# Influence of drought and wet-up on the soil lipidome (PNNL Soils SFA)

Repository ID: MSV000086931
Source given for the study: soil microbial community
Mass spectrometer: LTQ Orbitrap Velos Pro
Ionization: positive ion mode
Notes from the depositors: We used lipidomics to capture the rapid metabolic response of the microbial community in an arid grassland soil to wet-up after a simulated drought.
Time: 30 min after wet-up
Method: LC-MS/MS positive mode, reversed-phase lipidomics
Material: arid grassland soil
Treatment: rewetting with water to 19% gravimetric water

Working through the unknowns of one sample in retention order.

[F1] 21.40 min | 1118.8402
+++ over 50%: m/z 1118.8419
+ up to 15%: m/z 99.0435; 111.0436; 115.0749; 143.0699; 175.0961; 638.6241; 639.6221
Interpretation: Low-mass fragments fit 143.0699 C7H11O3+, 115.0749 C6H11O2+, 111.0436 C6H7O2+, 99.0435 C5H7O2+.

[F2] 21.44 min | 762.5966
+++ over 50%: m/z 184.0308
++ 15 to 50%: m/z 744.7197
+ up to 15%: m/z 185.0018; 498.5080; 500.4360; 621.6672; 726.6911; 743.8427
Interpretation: A weak lead: PC 34:0, C42H84NO8P, [M+H]+. A better scan would help confirm this. (p = 0.67)

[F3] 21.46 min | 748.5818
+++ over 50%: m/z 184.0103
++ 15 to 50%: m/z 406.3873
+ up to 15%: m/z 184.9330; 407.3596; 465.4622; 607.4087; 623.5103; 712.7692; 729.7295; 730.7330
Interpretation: Composition C41H83NO8P+; not identified further. A better scan would help confirm this.

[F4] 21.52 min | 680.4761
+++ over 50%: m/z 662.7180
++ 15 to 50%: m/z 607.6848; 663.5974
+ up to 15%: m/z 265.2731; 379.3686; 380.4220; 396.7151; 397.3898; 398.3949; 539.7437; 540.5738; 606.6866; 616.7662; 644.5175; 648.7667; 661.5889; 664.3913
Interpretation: Ion formula probably C42H67NO4P+. Another ion of the same compound would help confirm this. Much of the strong signal is not assigned to this ion.

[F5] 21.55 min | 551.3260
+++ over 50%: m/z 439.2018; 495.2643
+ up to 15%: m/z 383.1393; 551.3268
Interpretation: Ion C34H48O4P+, likely [M+H]+ of C34H47O4P; structure open. (p = 0.75).
Annotated peaks: 383.1393: C22H24O4P+; 439.2018: C26H32O4P+; 495.2643: C30H40O4P+; 551.3268: precursor
Structure candidates for C34H47O4P [M+H]+, most likely first: 28% bis(2,4-ditert-butylphenyl) phenyl phosphate, CC(C)(C)c1ccc(OP(=O)(Oc2ccccc2)Oc2ccc(C(C)(C)C)cc2C(C)(C)C)c(C(C)(C)C)c1; 3% CC(C)(C)c1ccc(OP(=O)(Oc2ccc(C(C)(C)C)cc2)Oc2ccc(C(C)(C)C)cc2C(C)(C)C)cc1 (in silico); 69% not listed

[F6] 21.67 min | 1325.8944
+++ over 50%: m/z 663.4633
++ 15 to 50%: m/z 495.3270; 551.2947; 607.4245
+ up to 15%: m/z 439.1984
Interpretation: Ion formula probably C84H127O8P2+. Another ion of the same compound would help confirm this. Much of the strong signal is not assigned to this ion.

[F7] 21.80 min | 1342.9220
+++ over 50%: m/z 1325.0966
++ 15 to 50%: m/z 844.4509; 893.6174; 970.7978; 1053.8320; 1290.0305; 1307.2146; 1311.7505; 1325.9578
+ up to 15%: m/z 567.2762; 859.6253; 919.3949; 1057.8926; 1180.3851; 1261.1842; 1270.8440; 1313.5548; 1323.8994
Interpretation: Composition C84H130NO8P2+; not identified further. Another ion of the same compound would help confirm this.

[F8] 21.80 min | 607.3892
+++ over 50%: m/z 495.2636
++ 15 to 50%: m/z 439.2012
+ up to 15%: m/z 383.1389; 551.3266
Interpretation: Ion C38H56O4P+, likely [M+H]+ of C38H55O4P; structure open. Class: Organic phosphoric acids and derivatives. (p = 0.88).
Annotated peaks: 383.1389: C22H24O4P+; 439.2012: C26H32O4P+; 495.2636: C30H40O4P+; 551.3266: C34H48O4P+
Structure candidates for C38H55O4P [M+H]+, most likely first: 16% CC(C)(C)c1ccc(OP(=O)(Oc2ccc(C(C)(C)C)cc2C(C)(C)C)Oc2ccc(C(C)(C)C)cc2C(C)(C)C)cc1 (in silico); 4% (2-tert-butylphenyl) bis(2,4-ditert-butylphenyl) phosphate, CC(C)(C)c1ccc(OP(=O)(Oc2ccccc2C(C)(C)C)Oc2ccc(C(C)(C)C)cc2C(C)(C)C)c(C(C)(C)C)c1; 80% not listed

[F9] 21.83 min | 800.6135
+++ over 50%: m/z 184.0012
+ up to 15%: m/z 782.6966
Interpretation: Ion formula probably C45H87NO8P+. A better scan would help confirm this.

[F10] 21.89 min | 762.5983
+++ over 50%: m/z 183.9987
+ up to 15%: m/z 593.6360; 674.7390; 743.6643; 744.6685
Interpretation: Ion formula probably C42H85NO8P+. A better scan would help confirm this.

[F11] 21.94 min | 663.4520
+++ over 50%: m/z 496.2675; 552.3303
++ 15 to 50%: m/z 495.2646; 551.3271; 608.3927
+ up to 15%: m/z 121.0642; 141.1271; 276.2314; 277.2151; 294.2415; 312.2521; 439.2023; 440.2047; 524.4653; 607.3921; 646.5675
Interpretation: Composition C42H64O4P+; not identified further. Much of the strong signal is not assigned to this ion.

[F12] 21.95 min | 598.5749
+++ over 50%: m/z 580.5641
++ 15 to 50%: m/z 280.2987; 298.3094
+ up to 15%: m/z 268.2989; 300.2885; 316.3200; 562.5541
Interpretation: A weak lead: Cer 37:0;O3, C37H75NO4, [M+H]+. (p = 0.60).
Annotated peaks: 280.2987: C19H38N+; 298.3094: C19H40NO+; 300.2885: C18H38NO2+; 562.5541: C37H72NO2+; 580.5641: C37H74NO3+

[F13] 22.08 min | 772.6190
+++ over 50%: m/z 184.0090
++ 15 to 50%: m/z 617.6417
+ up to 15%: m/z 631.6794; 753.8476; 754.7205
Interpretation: Ion formula probably C44H87NO7P+. A better scan would help confirm this.

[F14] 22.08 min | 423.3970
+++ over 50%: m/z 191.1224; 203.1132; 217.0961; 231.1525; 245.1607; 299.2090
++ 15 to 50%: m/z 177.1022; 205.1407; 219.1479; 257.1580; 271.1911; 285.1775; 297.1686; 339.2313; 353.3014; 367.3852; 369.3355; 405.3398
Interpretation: Ion formula probably C31H51+. A better scan would help confirm this. Much of the strong signal is not assigned to this ion.

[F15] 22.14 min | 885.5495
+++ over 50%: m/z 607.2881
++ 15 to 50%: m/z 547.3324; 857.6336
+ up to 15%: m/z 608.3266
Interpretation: Tentatively Pheophytin-b, C=Cc1c(C)c2cc3nc(c4c5[nH]c(cc6nc(cc1[nH]2)C(C=O)=C6CC)c(C)c5C(=O)C4C(=O)OC)C(CCC(=O)OCC=C(C)CCCC(C)CCCC(C)CCCC(C)C)C3C or a related isomer (C55H72N4O6, [M+H]+). Class: Tetrapyrroles and derivatives. A better scan would help confirm this. (p = 0.61).
Annotated peaks: 547.3324: C42H43+; 607.2881: C36H39N4O5+
Structure candidates for C55H72N4O6 [M+H]+, most likely first: 61% Pheophytin-b, C=Cc1c(C)c2cc3nc(c4c5[nH]c(cc6nc(cc1[nH]2)C(C=O)=C6CC)c(C)c5C(=O)C4C(=O)OC)C(CCC(=O)OCC=C(C)CCCC(C)CCCC(C)CCCC(C)C)C3C; 39% not listed

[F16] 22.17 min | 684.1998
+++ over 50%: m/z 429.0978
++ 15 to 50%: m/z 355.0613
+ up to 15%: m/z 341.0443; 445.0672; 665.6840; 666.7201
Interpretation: Reads as siloxane background ion. A better scan would help confirm this. (p = 0.93)

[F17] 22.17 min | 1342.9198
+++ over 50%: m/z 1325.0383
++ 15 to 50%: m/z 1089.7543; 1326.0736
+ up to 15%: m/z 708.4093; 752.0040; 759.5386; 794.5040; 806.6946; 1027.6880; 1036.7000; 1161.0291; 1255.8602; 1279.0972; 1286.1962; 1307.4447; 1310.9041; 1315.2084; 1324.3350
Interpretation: Ion formula probably C84H130NO8P2+. Another ion of the same compound would help confirm this.

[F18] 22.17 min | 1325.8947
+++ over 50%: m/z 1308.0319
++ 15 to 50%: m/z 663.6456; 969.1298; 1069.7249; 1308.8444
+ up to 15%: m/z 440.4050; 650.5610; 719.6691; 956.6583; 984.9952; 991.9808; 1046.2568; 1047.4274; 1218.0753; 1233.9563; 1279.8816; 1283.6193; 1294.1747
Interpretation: Ion formula probably C84H127O8P2+. Another ion of the same compound would help confirm this.

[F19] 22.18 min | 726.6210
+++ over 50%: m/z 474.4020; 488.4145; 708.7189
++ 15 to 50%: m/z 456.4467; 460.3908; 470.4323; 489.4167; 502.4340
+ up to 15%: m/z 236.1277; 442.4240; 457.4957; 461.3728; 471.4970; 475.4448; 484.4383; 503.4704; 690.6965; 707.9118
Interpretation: Composition C43H84NO7+; not identified further. A better scan would help confirm this. Much of the strong signal is not assigned to this ion.

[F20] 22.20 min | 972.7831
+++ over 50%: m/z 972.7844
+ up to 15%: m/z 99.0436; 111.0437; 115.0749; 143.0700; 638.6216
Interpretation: Low-mass fragments fit 143.0700 C7H11O3+, 115.0749 C6H11O2+, 111.0437 C6H7O2+, 99.0436 C5H7O2+.

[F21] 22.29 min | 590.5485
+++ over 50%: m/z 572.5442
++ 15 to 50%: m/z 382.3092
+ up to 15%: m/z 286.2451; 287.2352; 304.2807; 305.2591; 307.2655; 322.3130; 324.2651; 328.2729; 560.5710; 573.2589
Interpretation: Composition C38H72NO3+; not identified further. A better scan would help confirm this.

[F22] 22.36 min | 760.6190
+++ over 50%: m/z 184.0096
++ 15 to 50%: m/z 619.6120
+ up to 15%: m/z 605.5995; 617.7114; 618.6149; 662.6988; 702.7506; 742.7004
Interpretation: Ion formula probably C43H87NO7P+. A better scan would help confirm this. Much of the strong signal is not assigned to this ion.

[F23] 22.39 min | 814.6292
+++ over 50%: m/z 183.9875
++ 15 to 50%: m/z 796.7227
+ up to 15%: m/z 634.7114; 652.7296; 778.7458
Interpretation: Ion formula probably C46H89NO8P+. A better scan would help confirm this.

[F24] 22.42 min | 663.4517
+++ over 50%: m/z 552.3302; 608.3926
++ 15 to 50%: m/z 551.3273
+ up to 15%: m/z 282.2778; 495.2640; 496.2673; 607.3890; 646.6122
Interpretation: Ion C42H64O4P+, likely [M+H]+ of C42H63O4P; structure open. Much of the strong signal is not assigned to this ion.

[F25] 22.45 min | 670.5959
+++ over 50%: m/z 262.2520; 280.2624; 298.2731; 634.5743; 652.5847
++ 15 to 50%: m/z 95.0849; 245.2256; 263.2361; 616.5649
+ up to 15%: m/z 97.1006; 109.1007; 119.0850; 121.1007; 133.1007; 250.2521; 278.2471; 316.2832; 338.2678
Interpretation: A weak lead: Cer 40:1;O5, C40H79NO6, [M+H]+. (p = 0.86).
Annotated peaks: 95.0849: C7H11+; 97.1006: C7H13+; 109.1007: C8H13+; 119.0850: C9H11+; 121.1007: C9H13+; 133.1007: C10H13+; 245.2256: C18H29+; 250.2521: C17H32N+; 262.2520: C18H32N+; 263.2361: C18H31O+; 278.2471: C18H32NO+; 280.2624: C18H34NO+; 298.2731: C18H36NO2+; 316.2832: C18H38NO3+; 338.2678: C20H36NO3+; 616.5649: C40H74NO3+; 634.5743: C40H76NO4+; 652.5847: C40H78NO5+
